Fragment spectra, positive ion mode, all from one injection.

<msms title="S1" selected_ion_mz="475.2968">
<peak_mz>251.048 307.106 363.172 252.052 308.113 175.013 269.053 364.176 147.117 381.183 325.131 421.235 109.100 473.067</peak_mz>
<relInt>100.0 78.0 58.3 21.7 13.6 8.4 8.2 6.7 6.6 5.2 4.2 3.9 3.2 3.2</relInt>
<annotation>"C12H12O4P+" "" "C20H28O4P+" "" "" "" "" "" "C11H15+" "" "" "" "" ""</annotation>
</msms>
Tentatively bis(2,4-ditert-butylphenyl) hydrogen phosphate, CC(C)(C)c1ccc(OP(=O)(O)Oc2ccc(C(C)(C)C)cc2C(C)(C)C)c(C(C)(C)C)c1 (C28H43O4P, [M+H]+). Likely class: Organic phosphoric acids and derivatives. A better scan would help confirm this. Observed at 7.1 min.
Structure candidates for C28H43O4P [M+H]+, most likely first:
bis(2,4-ditert-butylphenyl) hydrogen phosphate, CC(C)(C)c1ccc(OP(=O)(O)Oc2ccc(C(C)(C)C)cc2C(C)(C)C)c(C(C)(C)C)c1 60%
not listed 40%

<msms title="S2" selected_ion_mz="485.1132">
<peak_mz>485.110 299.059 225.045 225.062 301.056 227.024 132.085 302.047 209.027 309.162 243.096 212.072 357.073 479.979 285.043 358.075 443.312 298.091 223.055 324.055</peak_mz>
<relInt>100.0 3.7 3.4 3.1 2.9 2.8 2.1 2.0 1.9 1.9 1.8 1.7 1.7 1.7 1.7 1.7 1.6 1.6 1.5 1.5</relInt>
<annotation>"C23H21F3N2NaO3S+ precursor" "" "" "C9H9F3N2Na+" "" "" "C6H14NS+" "C13H11F3NO2S+" "C10H9O3S+" "" "" "" "" "" "" "" "" "" "" ""</annotation>
</msms>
Tentative composition C23H21F3N2NaO3S+. This ion alone may not settle the call. Observed at 7.1 min.

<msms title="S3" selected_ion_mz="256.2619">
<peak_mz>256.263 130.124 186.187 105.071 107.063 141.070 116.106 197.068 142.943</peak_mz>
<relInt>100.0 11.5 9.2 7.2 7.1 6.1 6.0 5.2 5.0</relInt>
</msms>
Tentative composition C16H34NO+. A better scan would help confirm this. Observed at 7.2 min.

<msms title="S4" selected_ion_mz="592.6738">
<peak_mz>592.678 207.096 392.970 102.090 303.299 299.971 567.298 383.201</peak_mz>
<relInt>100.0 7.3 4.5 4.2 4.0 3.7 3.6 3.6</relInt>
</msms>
Tentative composition C41H86N+. A better scan would help confirm this. Observed at 7.2 min.

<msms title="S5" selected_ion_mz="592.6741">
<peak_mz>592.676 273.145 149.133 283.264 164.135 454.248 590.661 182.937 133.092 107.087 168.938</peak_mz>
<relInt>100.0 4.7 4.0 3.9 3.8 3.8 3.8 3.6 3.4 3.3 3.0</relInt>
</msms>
Tentative composition C41H86N+. A better scan would help confirm this. Observed at 7.2 min.

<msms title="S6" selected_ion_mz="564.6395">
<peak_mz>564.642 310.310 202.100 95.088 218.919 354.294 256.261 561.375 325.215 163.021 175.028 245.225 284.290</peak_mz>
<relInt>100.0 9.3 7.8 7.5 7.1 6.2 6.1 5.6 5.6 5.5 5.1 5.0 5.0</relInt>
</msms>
Tentative composition C39H82N+. A better scan would help confirm this. Observed at 7.2 min.

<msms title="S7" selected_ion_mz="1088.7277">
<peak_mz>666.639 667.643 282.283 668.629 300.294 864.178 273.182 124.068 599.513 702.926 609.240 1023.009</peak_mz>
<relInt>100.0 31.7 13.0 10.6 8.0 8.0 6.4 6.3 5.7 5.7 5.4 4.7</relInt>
<annotation>"C42H84NO4+" "" "" "" "" "" "" "" "" "" "" ""</annotation>
</msms>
Tentative composition C54H107NO18P+. Likely class: Sphingolipids. Observed at 7.2 min.
Structure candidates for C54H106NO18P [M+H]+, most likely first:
MIPC t18:0/24:0, CCCCCCCCCCCCCCCCCCCCCCC(O)C(=O)NC(COP(=O)(O)OC1C(O)C(O)C(O)C(O)C1OC1OC(CO)C(O)C(O)C1O)C(O)C(O)CCCCCCCCCCCCCC 18%
not listed 82%

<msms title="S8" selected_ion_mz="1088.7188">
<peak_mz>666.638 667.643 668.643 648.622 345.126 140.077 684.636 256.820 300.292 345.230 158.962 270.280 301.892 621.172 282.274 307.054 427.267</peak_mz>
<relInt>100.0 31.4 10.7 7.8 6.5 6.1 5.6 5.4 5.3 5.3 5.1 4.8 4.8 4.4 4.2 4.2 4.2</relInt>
<annotation>"C42H84NO4+" "" "" "" "C19H22O4P+" "" "" "" "C18H38NO2+" "" "" "C17H36NO+" "" "" "" "" "C23H39O7+"</annotation>
</msms>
Tentative composition C54H107NO18P+. Observed at 7.7 min.
Structure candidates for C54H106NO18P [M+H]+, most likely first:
MIPC t18:0/24:0, CCCCCCCCCCCCCCCCCCCCCCC(O)C(=O)NC(COP(=O)(O)OC1C(O)C(O)C(O)C(O)C1OC1OC(CO)C(O)C(O)C1O)C(O)C(O)CCCCCCCCCCCCCC 18%
not listed 82%

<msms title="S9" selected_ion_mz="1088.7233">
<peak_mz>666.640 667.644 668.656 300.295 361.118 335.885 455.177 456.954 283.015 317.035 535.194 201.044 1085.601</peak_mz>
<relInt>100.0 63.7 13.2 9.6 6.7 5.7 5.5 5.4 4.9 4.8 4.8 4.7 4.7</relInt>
<annotation>"C42H84NO4+" "" "C42H86NO4+" "" "" "" "" "" "" "" "" "" ""</annotation>
</msms>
Tentative composition C54H107NO18P+. Likely class: Sphingolipids. Observed at 7.8 min.
Structure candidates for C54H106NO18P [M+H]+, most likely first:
MIPC t18:0/24:0, CCCCCCCCCCCCCCCCCCCCCCC(O)C(=O)NC(COP(=O)(O)OC1C(O)C(O)C(O)C(O)C1OC1OC(CO)C(O)C(O)C1O)C(O)C(O)CCCCCCCCCCCCCC 18%
not listed 82%

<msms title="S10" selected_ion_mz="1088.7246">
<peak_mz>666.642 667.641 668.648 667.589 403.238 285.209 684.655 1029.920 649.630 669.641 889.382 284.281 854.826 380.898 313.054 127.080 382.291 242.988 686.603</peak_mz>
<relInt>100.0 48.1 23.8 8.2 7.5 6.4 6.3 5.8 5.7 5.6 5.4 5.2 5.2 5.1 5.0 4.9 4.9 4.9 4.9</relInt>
<annotation>"C42H84NO4+" "" "" "C41H79O6+" "C24H36O3P+" "" "" "" "" "C42H85O5+" "" "" "" "" "C6H18O12P+" "" "" "" ""</annotation>
</msms>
Tentative composition C54H107NO18P+. Likely class: Sphingolipids. Observed at 7.9 min.
Structure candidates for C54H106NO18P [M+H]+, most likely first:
MIPC t18:0/24:0, CCCCCCCCCCCCCCCCCCCCCCC(O)C(=O)NC(COP(=O)(O)OC1C(O)C(O)C(O)C(O)C1OC1OC(CO)C(O)C(O)C1O)C(O)C(O)CCCCCCCCCCCCCC 18%
not listed 82%

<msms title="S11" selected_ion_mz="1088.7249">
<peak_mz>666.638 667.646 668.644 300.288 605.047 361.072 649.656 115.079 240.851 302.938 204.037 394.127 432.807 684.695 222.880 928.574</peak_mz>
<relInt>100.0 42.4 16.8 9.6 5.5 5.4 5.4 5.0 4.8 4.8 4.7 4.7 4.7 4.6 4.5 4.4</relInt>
<annotation>"C42H84NO4+" "" "" "" "" "C21H13O6+" "" "" "" "C5H4O13P+" "" "C15H25NO9P+" "" "" "" "C45H87NO16P+"</annotation>
</msms>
Tentative composition C54H107NO18P+. Likely class: Sphingolipids. A better scan would help confirm this. Observed at 7.9 min.
Structure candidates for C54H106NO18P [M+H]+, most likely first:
MIPC t18:0/24:0, CCCCCCCCCCCCCCCCCCCCCCC(O)C(=O)NC(COP(=O)(O)OC1C(O)C(O)C(O)C(O)C1OC1OC(CO)C(O)C(O)C1O)C(O)C(O)CCCCCCCCCCCCCC 12%
not listed 88%

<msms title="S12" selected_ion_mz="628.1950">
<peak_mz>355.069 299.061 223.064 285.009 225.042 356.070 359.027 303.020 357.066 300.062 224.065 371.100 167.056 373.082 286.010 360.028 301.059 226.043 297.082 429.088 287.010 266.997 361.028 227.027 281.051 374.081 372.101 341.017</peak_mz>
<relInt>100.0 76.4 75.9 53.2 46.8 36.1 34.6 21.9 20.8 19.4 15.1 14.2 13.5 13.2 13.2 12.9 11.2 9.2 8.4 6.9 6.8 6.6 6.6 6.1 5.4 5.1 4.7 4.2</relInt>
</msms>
Likely siloxane background ion. Observed at 8.2 min.

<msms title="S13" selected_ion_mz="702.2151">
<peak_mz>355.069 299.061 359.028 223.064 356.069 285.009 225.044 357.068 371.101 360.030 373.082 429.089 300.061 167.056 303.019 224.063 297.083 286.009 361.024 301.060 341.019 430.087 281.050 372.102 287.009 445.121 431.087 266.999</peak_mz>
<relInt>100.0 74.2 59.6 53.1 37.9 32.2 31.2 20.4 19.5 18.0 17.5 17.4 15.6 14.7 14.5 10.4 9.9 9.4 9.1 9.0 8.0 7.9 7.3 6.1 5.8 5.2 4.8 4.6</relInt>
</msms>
Likely siloxane background ion. Observed at 8.6 min.

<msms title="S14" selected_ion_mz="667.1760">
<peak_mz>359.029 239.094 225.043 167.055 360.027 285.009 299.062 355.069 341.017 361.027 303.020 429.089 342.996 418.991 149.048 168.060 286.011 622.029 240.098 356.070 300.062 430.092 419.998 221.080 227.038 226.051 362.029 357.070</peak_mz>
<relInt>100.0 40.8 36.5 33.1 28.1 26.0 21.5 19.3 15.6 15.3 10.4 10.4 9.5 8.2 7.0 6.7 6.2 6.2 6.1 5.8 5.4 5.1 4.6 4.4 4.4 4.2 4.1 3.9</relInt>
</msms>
Likely siloxane background ion. Observed at 8.7 min.

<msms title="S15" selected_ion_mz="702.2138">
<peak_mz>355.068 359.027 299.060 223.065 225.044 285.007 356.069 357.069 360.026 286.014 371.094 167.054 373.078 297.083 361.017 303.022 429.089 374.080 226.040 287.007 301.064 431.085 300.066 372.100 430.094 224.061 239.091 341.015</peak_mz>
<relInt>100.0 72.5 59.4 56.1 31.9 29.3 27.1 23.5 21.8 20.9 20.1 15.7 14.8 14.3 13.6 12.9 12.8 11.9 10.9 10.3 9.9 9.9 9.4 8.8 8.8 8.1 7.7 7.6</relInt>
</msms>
Likely siloxane background ion. Observed at 8.7 min.

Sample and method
Mass spectrometer: maXis
Run type: blank
Method: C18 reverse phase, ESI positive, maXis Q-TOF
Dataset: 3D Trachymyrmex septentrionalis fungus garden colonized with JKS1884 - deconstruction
